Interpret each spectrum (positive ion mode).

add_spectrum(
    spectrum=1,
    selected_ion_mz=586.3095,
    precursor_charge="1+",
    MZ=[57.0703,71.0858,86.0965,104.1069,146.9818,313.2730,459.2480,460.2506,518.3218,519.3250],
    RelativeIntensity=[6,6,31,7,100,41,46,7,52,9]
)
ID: By mass alone: 104.1069 C5H14NO+, 86.0965 C5H12N+, 71.0858 C5H11+, 57.0703 C4H9+. No formula scored well. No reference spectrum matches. RT 6.2 min.

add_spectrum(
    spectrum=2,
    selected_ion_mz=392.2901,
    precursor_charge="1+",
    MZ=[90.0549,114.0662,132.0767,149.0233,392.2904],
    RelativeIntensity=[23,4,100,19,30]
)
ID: Tentative composition C22H38N3O3+. Class: Carboxylic acids and derivatives. Confidence 0.65. RT 6.0 min.
Fragment ions: 392.2904 = precursor; 149.0233 = C8H5O3+; 132.0767 = C4H10N3O2+; 114.0662 = C4H8N3O+; 90.0549 = C3H8NO2+

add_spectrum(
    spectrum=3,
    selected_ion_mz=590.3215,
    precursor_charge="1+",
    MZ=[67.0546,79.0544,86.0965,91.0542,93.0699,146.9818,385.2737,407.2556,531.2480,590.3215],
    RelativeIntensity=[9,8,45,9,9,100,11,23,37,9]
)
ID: Tentatively the lipid LPC 22:6 (C30H50NO7P, [M+Na]+). Confidence 0.60. RT 6.0 min.
Fragment ions: 590.3215 = precursor; 531.2480 = C27H41NaO7P+ (loss of C3H9N); 385.2737 = C25H37O3+; 146.9818 = C2H5NaO4P+; 93.0699 = C7H9+; 91.0542 = C7H7+; 86.0965 = C5H12N+; 79.0544 = C6H7+; 67.0546 = C5H7+

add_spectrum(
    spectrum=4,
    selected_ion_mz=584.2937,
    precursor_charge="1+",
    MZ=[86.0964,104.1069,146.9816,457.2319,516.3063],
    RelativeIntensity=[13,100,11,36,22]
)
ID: By mass alone: 104.1069 C5H14NO+, 86.0964 C5H12N+. No formula scored well. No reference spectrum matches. RT 5.9 min.

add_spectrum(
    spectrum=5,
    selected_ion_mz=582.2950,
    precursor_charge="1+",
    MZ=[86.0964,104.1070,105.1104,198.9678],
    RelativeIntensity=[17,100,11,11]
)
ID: Likely the lipid LPC 20:4 (C28H50NO7P, [M+K]+). This scan alone may not settle the call. Confidence 0.75. RT 6.1 min.
Fragment ions: 104.1070 = C5H14NO+; 86.0964 = C5H12N+

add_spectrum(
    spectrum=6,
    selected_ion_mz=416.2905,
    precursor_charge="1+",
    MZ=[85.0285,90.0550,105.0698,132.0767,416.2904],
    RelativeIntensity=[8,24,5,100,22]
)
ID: Ranked ion formulas (unconfirmed): C24H38N3O3+ (95% of fragment height). Top candidate: [M+H]+ of C24H37N3O3. If C24H38N3O3+: peaks explained: 132.0767 C4H10N3O2+, 105.0698 C8H9+, 90.0550 C3H8NO2+, 85.0285 C4H5O2+. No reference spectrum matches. RT 6.0 min.

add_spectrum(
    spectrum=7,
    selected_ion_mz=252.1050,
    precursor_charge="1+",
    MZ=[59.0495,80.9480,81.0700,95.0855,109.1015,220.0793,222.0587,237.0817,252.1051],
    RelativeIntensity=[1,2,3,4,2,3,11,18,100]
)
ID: Mass differences fit CH4O to 220.0793. Ranked ion formulas (unconfirmed): C13H18NO2S+ (83% of fragment height). Top candidate: [M+H]+ of C13H17NO2S. If C13H18NO2S+: main product ions: 222.0587 C11H12NO2S+, 220.0793 C12H14NOS+, 109.1015 C8H13+, 95.0855 C7H11+, 81.0700 C6H9+, 59.0495 C3H7O+. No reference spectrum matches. RT 5.9 min.

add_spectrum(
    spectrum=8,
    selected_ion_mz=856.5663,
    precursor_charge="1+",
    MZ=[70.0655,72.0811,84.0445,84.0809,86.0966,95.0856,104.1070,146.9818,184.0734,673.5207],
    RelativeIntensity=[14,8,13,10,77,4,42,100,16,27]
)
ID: By mass alone: 104.1070 C5H14NO+, 86.0966 C5H12N+, 84.0809 C5H10N+, 84.0445 C4H6NO+, 72.0811 C4H10N+, 70.0655 C4H8N+. No formula scored well. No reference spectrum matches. RT 6.0 min.

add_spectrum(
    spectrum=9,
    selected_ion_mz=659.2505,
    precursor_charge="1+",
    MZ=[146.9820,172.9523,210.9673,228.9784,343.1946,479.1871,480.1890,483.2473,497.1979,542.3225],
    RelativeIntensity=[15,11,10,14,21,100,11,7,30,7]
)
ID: Mass differences fit C6H10O5 to 497.1979, C6H12O6 to 479.1871. No formula scored well. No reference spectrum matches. RT 5.9 min.

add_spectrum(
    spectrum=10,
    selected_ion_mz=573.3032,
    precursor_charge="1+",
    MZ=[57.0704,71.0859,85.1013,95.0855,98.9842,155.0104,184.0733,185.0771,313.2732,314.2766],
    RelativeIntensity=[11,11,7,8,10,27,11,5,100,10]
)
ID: Likely the lipid LPI 16:0 (C25H49O12P, [M+H]+). Confidence 0.78. RT 6.1 min.
Fragment ions: 313.2732 = C19H37O3+; 184.0733 = C9H12O4+•; 155.0104 = C3H8O5P+; 98.9842 = H4O4P+; 95.0855 = C7H11+; 85.1013 = C6H13+; 71.0859 = C5H11+; 57.0704 = C4H9+

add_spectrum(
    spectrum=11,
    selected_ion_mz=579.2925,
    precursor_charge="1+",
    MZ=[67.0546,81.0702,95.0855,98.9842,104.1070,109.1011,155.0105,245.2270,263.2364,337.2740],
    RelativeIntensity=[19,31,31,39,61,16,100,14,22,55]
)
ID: Tentatively the lipid LPI 18:2 (C27H49O12P, [M+H-H2O]+). Confidence 0.56. RT 5.9 min.
Fragment ions: 337.2740 = C21H37O3+; 263.2364 = C18H31O+; 245.2270 = C18H29+; 155.0105 = C3H8O5P+; 109.1011 = C8H13+; 98.9842 = H4O4P+; 95.0855 = C7H11+; 81.0702 = C6H9+; 67.0546 = C5H7+

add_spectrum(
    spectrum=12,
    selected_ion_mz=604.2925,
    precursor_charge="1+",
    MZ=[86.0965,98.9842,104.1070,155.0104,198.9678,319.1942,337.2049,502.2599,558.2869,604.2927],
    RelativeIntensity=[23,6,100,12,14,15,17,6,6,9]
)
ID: By mass alone: 104.1070 C5H14NO+, 86.0965 C5H12N+. No formula scored well. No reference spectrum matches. RT 5.9 min.

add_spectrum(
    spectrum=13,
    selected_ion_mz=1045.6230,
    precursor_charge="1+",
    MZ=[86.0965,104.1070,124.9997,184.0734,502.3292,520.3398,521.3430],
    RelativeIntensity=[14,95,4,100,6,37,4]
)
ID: By mass alone: 104.1070 C5H14NO+, 86.0965 C5H12N+. No formula scored well. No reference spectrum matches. RT 6.1 min.

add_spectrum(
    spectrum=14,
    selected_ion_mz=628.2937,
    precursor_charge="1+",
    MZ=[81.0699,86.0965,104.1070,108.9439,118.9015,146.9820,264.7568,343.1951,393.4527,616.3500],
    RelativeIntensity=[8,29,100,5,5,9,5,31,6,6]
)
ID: By mass alone: 104.1070 C5H14NO+, 86.0965 C5H12N+, 81.0699 C6H9+. No formula scored well. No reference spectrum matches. RT 6.0 min.

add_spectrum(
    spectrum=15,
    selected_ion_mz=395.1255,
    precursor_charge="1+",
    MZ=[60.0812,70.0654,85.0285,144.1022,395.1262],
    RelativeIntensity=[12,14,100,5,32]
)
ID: By mass alone: 85.0285 C4H5O2+, 70.0654 C4H8N+, 60.0812 C3H10N+. Ranked ion formulas (unconfirmed): C18H23N2O6S+ (92% of fragment height). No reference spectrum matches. RT 5.8 min.

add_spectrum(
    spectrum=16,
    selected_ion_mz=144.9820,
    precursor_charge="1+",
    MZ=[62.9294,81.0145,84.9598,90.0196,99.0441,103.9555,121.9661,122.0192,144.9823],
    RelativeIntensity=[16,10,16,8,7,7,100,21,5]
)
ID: Likely inorganic or metal-containing ion. Confidence 0.80. RT 6.1 min.

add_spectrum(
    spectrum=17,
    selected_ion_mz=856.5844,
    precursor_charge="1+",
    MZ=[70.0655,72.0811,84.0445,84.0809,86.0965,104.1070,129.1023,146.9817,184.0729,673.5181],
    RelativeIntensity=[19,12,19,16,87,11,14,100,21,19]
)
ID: Ion C48H84NNaO8P+, likely [M+Na]+ of C48H84NO8P; structure open. Class: Glycerophospholipids. This scan alone may not settle the call. Confidence 0.85. RT 5.9 min.
Fragment ions: 146.9817 = C2H5NaO4P+; 104.1070 = C5H14NO+; 86.0965 = C5H12N+; 84.0809 = C5H10N+; 84.0445 = C4H6NO+; 72.0811 = C4H10N+; 70.0655 = C4H8N+

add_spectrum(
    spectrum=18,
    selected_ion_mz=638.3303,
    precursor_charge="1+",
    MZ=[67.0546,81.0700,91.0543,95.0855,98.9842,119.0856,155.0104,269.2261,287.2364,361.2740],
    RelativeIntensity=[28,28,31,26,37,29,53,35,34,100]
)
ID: Tentatively the lipid LPI 20:4 (C29H49O12P, [M+NH4]+). Confidence 0.57. RT 5.9 min.
Fragment ions: 361.2740 = C23H37O3+; 287.2364 = C20H31O+; 269.2261 = C20H29+; 155.0104 = C3H8O5P+; 119.0856 = C9H11+; 98.9842 = H4O4P+; 95.0855 = C7H11+; 91.0543 = C7H7+; 81.0700 = C6H9+; 67.0546 = C5H7+

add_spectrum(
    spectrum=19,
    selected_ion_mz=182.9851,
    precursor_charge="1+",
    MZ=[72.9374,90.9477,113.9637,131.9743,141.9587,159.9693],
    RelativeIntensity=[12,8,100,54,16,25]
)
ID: Likely inorganic or metal-containing ion. Confidence 0.80. RT 5.9 min.

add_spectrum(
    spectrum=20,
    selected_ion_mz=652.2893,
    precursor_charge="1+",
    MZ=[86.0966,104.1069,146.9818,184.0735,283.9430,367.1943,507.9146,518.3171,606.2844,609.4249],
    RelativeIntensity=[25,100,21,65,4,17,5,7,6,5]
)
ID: By mass alone: 104.1069 C5H14NO+, 86.0966 C5H12N+. No formula scored well. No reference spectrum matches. RT 6.1 min.

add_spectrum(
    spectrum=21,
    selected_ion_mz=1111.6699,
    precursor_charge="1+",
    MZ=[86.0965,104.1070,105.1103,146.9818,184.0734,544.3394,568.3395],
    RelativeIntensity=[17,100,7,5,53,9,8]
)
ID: Tentatively the lipid LPC 21:5 (C29H50NO7P, [2M+H]+). Another ion of the same compound would help confirm this. Confidence 0.82. RT 6.1 min.
Fragment ions: 184.0734 = C5H15NO4P+; 104.1070 = C5H14NO+; 86.0965 = C5H12N+

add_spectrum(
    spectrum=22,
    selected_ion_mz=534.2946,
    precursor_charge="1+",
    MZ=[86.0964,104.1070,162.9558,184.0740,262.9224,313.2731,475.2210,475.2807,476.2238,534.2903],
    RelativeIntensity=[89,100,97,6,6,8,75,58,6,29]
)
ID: Tentatively the lipid LPC 16:0 (C24H50NO7P, [M+K]+). Confidence 0.64. RT 6.2 min.
Fragment ions: 534.2903 = precursor; 475.2210 = C21H41KO7P+ (loss of C3H9N); 313.2731 = C19H37O3+; 162.9558 = C2H5KO4P+; 104.1070 = C5H14NO+; 86.0964 = C5H12N+

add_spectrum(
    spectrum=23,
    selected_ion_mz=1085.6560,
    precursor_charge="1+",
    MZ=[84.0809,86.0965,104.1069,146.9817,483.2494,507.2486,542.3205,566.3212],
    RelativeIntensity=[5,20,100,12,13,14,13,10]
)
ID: Tentative composition C54H100N2NaO14P2+. Confidence 0.64. RT 6.1 min.
Fragment ions: 146.9817 = C2H5NaO4P+; 104.1069 = C5H14NO+; 86.0965 = C5H12N+; 84.0809 = C5H10N+

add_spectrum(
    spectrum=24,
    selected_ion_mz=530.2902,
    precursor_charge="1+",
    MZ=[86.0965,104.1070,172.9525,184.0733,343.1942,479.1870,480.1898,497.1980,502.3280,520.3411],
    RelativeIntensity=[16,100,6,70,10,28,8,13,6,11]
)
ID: Ranked ion formulas (unconfirmed): C33H40NO5+ (53% of fragment height). If C33H40NO5+: assigned ions: 104.1070 C5H14NO+, 86.0965 C5H12N+. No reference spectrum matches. RT 6.0 min.

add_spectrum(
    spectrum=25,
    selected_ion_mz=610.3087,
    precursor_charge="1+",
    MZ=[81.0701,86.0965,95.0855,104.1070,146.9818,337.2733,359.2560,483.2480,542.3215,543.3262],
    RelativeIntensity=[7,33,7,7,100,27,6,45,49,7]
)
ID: By mass alone: 104.1070 C5H14NO+, 95.0855 C7H11+, 86.0965 C5H12N+, 81.0701 C6H9+. No formula scored well. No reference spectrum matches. RT 6.0 min.

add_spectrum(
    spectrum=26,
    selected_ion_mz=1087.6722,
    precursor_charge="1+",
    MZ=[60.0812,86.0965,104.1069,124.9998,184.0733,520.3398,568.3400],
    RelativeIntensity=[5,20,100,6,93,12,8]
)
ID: Tentative composition C56H101N2O14P2+. Confidence 0.59. RT 6.0 min.
Fragment ions: 184.0733 = C5H15NO4P+; 124.9998 = C2H6O4P+; 104.1069 = C5H14NO+; 86.0965 = C5H12N+; 60.0812 = C3H10N+

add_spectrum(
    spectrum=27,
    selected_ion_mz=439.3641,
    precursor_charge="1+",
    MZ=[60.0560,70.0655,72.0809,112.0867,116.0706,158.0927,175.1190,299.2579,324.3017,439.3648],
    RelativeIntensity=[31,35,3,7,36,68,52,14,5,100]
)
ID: Likely the lipid FA 18:1 amide of arginine (C24H46N4O3, [M+H]+). Confidence 0.85. RT 5.9 min.
Fragment ions: 439.3648 = precursor; 324.3017 = C19H38N3O+; 299.2579 = C18H35O3+; 175.1190 = C6H15N4O2+; 158.0927 = C6H12N3O2+; 116.0706 = C5H10NO2+; 112.0867 = C5H10N3+; 72.0809 = C4H10N+; 70.0655 = C4H8N+

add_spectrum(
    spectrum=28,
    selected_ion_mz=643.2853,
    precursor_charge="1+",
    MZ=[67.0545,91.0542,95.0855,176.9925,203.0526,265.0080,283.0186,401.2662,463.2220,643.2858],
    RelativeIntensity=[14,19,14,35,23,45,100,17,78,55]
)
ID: Tentatively the lipid LPI 20:4 (C29H49O12P, [M+Na]+). Confidence 0.50. RT 5.9 min.
Fragment ions: 643.2858 = precursor; 463.2220 = C23H37NaO6P+; 283.0186 = C6H13NaO9P+; 265.0080 = C6H11NaO8P+; 203.0526 = C6H12NaO6+; 176.9925 = C3H7NaO5P+; 95.0855 = C7H11+; 91.0542 = C7H7+; 67.0545 = C5H7+

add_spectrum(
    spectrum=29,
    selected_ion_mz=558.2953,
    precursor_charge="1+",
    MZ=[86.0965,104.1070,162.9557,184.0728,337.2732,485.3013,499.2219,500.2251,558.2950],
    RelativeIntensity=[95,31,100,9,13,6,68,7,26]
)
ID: Likely the lipid LPC 18:2 (C26H50NO7P, [M+K]+). Confidence 0.81. RT 6.0 min.
Fragment ions: 558.2950 = precursor; 499.2219 = C23H41KO7P+ (loss of C3H9N); 485.3013 = C26H46O6P+ (loss of H4KNO); 337.2732 = C21H37O3+; 162.9557 = C2H5KO4P+; 104.1070 = C5H14NO+; 86.0965 = C5H12N+

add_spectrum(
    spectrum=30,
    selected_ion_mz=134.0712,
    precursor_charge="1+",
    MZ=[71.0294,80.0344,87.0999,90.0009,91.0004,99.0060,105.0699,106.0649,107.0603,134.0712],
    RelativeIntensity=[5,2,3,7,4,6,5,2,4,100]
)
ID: Ion formula C7H8N3+; adduct and structure open. This scan alone may not settle the call. RT 5.8 min.

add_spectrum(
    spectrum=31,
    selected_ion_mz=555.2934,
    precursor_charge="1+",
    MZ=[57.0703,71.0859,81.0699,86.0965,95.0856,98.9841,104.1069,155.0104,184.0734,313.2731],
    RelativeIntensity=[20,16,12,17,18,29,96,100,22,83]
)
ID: By mass alone: 104.1069 C5H14NO+, 95.0856 C7H11+, 86.0965 C5H12N+, 81.0699 C6H9+, 71.0859 C5H11+, 57.0703 C4H9+. No formula scored well. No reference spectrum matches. RT 6.1 min.

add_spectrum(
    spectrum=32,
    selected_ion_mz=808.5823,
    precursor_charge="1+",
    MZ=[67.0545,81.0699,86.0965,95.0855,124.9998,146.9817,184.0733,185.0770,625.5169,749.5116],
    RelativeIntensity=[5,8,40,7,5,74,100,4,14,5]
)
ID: Tentative composition C44H84NNaO8P+. Confidence 0.52. RT 6.2 min.
Fragment ions: 749.5116 = C41H75NaO8P+ (loss of C3H9N); 146.9817 = C2H5NaO4P+; 95.0855 = C7H11+; 86.0965 = C5H12N+; 81.0699 = C6H9+; 67.0545 = C5H7+

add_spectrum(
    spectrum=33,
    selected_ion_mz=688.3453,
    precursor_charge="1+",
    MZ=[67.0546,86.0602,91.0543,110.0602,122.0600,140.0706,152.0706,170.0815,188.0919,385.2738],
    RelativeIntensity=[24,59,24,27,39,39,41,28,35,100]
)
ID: [M+H]+ of C33H54NO12P; a weak lead is CCC=CCC=CCC=CCC=CCC=CCC=CCCC(=O)OC(CO)COP(=O)(O)OCCNCC1(O)OCC(O)C(O)C1O or something close to it. Confidence 0.52. RT 5.9 min.
Candidates for C33H54NO12P [M+H]+, with the chance of each: CCC=CCC=CCC=CCC=CCC=CCC=CCCC(=O)OCC(O)COP(=O)(O)OCCNCC1(O)OCC(O)C(O)C1O, p=0.30; CCC=CCC=CCC=CCC=CCC=CCC=CCCC(=O)OC(CO)COP(=O)(O)OCCNCC1(O)OCC(O)C(O)C1O, p=0.29; other, p=0.41
Fragment ions: 385.2738 = C25H37O3+; 188.0919 = C8H14NO4+; 170.0815 = C8H12NO3+; 152.0706 = C8H10NO2+; 140.0706 = C7H10NO2+; 122.0600 = C7H8NO+; 110.0602 = C6H8NO+; 91.0543 = C7H7+; 86.0602 = C4H8NO+; 67.0546 = C5H7+

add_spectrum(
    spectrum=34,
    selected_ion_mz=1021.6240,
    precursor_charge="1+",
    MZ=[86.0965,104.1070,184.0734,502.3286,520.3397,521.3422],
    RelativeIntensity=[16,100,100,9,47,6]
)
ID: By mass alone: 104.1070 C5H14NO+, 86.0965 C5H12N+. No formula scored well. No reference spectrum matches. RT 6.1 min.
